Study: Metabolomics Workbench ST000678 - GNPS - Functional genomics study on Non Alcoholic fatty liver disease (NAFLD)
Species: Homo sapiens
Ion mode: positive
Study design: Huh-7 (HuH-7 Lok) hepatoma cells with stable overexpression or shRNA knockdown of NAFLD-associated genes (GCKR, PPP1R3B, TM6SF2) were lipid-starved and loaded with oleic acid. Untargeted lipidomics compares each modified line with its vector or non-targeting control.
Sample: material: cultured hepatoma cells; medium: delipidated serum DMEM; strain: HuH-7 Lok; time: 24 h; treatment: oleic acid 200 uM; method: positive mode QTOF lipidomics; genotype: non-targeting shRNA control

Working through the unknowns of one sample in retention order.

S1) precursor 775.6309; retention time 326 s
184.0740 100 "C5H15NO4P+" / 185.0768 12 / 337.2661 5 / 338.2700 9 "C20H36NO3+" / 339.2933 11 /
340.2985 14 "C24H38N+" / 341.2917 8 / 634.5345 6 / 690.5627 11 "C42H77NO4P+ loss of CH11NO3" / 715.5153 6 /
716.4872 6 / 716.5190 13 / 717.5270 90 / 757.5661 10
Call: Ion formula probably C43H88N2O7P+. Confidence 0.79.

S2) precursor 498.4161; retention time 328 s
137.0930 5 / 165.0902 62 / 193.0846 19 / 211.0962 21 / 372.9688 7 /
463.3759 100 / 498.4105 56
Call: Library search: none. Ranked ion formulas (unconfirmed): C29H56NO5+, score 0.49.

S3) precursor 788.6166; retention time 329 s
184.0730 14 "C5H15NO4P+" / 730.5380 100 "C40H77NO8P+ loss of C4H10"
Call: A weak lead: PC 36:1, C44H86NO8P, [M+H]+. Confidence 0.68.

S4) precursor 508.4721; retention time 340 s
234.2210 5 "C16H28N+" / 236.2387 9 "C16H30N+" / 250.2500 9 / 262.2544 52 "C18H32N+" / 280.2676 9 /
472.4485 10 "C32H58NO+ loss of 2 H2O" / 472.4794 5 / 490.4596 100 "C32H60NO2+ loss of H2O" / 508.4684 31 "precursor"
Call: A weak lead: Cer 32:2;O2, C32H61NO3, [M+H]+. Confidence 0.67.

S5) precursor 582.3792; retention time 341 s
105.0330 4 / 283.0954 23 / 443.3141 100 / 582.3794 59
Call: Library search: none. Ranked ion formulas (unconfirmed): C35H52NO6+, score 0.23; C28H57NO9P+, score 0.11.

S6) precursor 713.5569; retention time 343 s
508.5086 1 "C33H66NO2+" / 530.4883 12 / 571.4723 2 / 572.4695 21 / 654.4785 27 /
713.5536 100 "precursor"
Call: Ion formula C38H79N2NaO6P+; adduct and structure open. Likely class: Sphingolipids. Confidence 0.96.

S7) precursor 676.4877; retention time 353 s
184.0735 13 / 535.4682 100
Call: Ion formula C36H71NO8P+; adduct and structure open. This scan alone may not settle the call.

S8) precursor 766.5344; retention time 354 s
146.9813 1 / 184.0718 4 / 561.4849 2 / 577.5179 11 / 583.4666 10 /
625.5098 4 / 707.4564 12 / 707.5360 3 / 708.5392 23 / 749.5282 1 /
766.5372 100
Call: Ion formula C41H78NNaO8P+; adduct and structure open.

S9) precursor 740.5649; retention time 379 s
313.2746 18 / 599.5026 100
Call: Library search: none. Ranked ion formulas (unconfirmed): C42H78NO9+, score 0.61; C40H79NNaO9+, score 0.11. The first would be C42H77NO9 as [M+H]+. If C42H78NO9+: fragments: 599.5026 C39H67O4+, 313.2746 C19H37O3+.

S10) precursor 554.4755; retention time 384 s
255.1946 10 "C15H27O3+" / 257.2118 6 "C15H29O3+" / 283.2265 40 "C17H31O3+" / 311.2569 45 "C19H35O3+" / 337.2657 4 /
339.2902 17 "C21H39O3+" / 519.4355 100 / 537.4525 13 "C33H61O5+ loss of NH3" / 554.4789 49 "precursor"
Call: Ion formula C33H64NO5+; adduct and structure open. Likely class: Glycerolipids. Confidence 1.00.

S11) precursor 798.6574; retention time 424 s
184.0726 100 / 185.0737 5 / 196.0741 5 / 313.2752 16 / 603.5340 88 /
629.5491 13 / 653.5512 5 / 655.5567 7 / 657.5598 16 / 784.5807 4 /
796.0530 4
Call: A weak lead: SM 41:3;O2, C46H89N2O6P, [M+H]+. What was isolated is the M+1 isotope of that ion. Confidence 0.52.

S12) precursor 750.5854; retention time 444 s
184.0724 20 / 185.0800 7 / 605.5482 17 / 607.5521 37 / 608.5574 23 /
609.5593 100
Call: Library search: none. Ranked ion formulas (unconfirmed): C44H80NO8+, score 0.36.

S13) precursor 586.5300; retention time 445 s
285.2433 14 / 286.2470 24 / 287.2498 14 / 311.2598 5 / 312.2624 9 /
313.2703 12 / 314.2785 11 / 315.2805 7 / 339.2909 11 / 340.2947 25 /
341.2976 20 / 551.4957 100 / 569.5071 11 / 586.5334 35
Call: Ion formula probably C35H70NO5+. What was isolated is the M+2 isotope of that ion.

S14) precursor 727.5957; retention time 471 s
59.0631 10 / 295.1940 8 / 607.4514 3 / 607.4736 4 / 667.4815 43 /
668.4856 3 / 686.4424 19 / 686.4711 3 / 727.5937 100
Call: Ion formula probably C45H79N2O5+. This ion alone may not settle the call.

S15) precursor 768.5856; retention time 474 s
341.3034 5 "C21H41O3+" / 349.2724 5 "C22H37O3+" / 627.5349 100 "C41H71O4+"
Call: Ion formula probably C44H83NO7P+. This scan alone may not settle the call. Confidence 0.71.

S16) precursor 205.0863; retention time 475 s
121.0298 9 / 149.0236 100 "C8H5O3+ loss of C4H8" / 163.9675 10
Call: [M+H-H2O]+ of C12H14O4; probably Monobutyl phthalate, CCCCOC(=O)c1ccccc1C(=O)O or a near isomer. Likely class: Benzene and substituted derivatives. Confidence 0.82.
Structure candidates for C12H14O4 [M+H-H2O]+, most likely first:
- Monobutyl phthalate, CCCCOC(=O)c1ccccc1C(=O)O: 0.39
- other: 0.61

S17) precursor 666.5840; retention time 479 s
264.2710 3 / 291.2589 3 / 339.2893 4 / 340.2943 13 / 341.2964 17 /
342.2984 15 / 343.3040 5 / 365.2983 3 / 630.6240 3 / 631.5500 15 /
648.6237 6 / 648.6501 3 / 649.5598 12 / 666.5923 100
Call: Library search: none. No formula scored well. Losses from the precursor: NH3 to 649.5598, H2O + NH3 to 631.5500.

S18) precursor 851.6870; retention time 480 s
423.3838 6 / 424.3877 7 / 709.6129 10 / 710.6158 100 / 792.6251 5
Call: A weak lead: SM 43:2;O2, C48H95N2O6P, [M+Na]+. What was isolated is the M+2 isotope of that ion. Confidence 0.53.

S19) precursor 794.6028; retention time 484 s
132.1379 2 "C7H18NO+" / 336.3611 1 "C23H46N+" / 349.3416 1 / 361.2752 12 "C23H37O3+" / 375.2949 2 /
434.3392 9 / 484.2776 1 / 603.5367 1 "C39H71O4+" / 653.5547 19 "C43H73O4+" / 735.5649 2 "C44H80O6P+ loss of C2H5NO" /
776.7548 2 / 794.6013 100 "precursor"
Call: Ion formula probably C46H85NO7P+. Likely class: Glycerophospholipids. This scan alone may not settle the call. Confidence 0.83.

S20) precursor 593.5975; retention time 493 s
309.3266 14 "C20H41N2+" / 310.3101 37 "C20H40NO+" / 311.2946 2 "C20H39O2+" / 312.2959 2 / 327.3365 14 "C20H43N2O+" /
450.3629 2 / 593.5978 100 "precursor"
Call: Ion formula probably C38H77N2O2+. This scan alone may not settle the call. Confidence 0.71.
Structure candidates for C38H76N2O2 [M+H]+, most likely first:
- CCCCCCCCCCCCCCCCCC(=O)NCCNC(=O)CCCCCCCCCCCCCCCCC: 0.24
- CC(C)CCCCCCCCCCCCCCC(=O)NCCNC(=O)CCCCCCCCCCCCCCC(C)C: 0.10
- other: 0.66

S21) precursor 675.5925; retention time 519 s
262.2515 4 / 263.2569 2 / 313.2759 2 "C19H37O3+" / 317.2838 2 "C22H37O+" / 341.3026 4 /
367.3212 2 "C23H43O3+" / 391.3194 4 "C25H43O3+" / 393.3400 2 / 601.5593 2 "C40H73O3+ loss of C3H6O2" / 639.6289 4 /
657.5809 39 "C43H77O4+ loss of H2O" / 657.6301 29 / 675.5958 100 "precursor"
Call: Ion formula probably C43H79O5+.

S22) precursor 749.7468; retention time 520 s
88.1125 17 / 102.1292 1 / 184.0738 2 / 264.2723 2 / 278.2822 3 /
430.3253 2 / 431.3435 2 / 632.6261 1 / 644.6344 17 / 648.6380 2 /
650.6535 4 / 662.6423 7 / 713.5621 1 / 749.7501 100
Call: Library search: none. Ranked ion formulas (unconfirmed): C48H97N2O3+, score 0.09. Low-mass fragments fit 88.1125 C5H14N+.

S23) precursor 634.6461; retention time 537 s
264.2680 2 "C18H34N+" / 265.2707 3 / 266.2833 4 "C18H36N+" / 268.3006 15 "C18H38N+" / 286.3084 3 /
366.3705 1 / 368.3918 1 / 616.6382 27 "C42H82NO+ loss of H2O" / 634.6475 100 "precursor"
Call: Ion formula C42H84NO2+; adduct and structure open. Confidence 1.00.
Structure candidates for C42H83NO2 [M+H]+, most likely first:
- N-[(E,2S,3R)-3-hydroxyoctadec-4-en-2-yl]tetracosanamide, CCCCCCCCCCCCCC=CC(O)C(C)NC(=O)CCCCCCCCCCCCCCCCCCCCCCC: 0.30
- other: 0.70

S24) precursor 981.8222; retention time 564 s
59.0636 1 / 702.6724 1 "C46H88NO3+" / 703.6355 1 / 703.6774 4 "C50H87O+" / 896.7111 1 /
896.7453 3 "C60H98NO4+ loss of CH11NO3" / 899.7620 7 "C59H99N2O4+ loss of C2H10O3" / 919.7326 5 / 921.7091 2 / 921.7444 2 "C58H99NO7+•" /
923.7673 13 "C59H103O7+ loss of C2H6N2" / 946.8011 3 / 964.7812 1 / 981.8183 100 "precursor"
Call: Ion formula probably C61H109N2O7+. This ion alone may not settle the call. Confidence 0.58.

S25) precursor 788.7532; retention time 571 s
184.0728 6 / 465.3923 24 "C29H53O4+" / 489.3922 15 / 491.4091 14 "C31H55O4+" / 517.4236 31 /
519.4401 100 "C33H59O4+" / 521.4554 29 "C33H61O4+" / 543.4392 6 / 545.4550 31 / 547.4709 17 "C35H63O4+" /
571.4696 11 / 573.4860 18 / 770.7358 31 "C51H96NO3+ loss of H2O" / 771.6485 11
Call: Ion formula probably C51H98NO4+. Confidence 0.50.

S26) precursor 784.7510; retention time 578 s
184.0736 2 / 264.2686 23 "C18H34N+" / 280.2633 2 "C18H34NO+" / 502.4972 20 "C34H64NO+" / 782.2480 1 /
784.7521 100 "precursor"
Call: Ion formula probably C52H98NO3+. This ion alone may not settle the call. Confidence 0.66.

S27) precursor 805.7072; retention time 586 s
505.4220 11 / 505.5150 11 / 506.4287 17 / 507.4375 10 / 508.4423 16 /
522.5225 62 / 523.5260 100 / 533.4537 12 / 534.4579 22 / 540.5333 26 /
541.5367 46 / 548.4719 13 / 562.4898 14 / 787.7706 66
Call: Ion formula probably C50H94NO6+. What was isolated is the M+1 isotope of that ion. Confidence 0.56.

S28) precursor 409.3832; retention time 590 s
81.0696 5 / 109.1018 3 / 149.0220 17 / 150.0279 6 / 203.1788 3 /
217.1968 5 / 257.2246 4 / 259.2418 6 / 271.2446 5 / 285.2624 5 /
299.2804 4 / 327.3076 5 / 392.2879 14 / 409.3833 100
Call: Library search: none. No formula scored well. Low-mass fragments fit 109.1018 C8H13+, 81.0696 C6H9+.

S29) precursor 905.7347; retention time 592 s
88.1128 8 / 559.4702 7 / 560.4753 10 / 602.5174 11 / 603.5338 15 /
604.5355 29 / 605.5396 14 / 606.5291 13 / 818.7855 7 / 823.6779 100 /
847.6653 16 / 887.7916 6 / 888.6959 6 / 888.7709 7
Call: Ion formula probably C58H98NO6+.
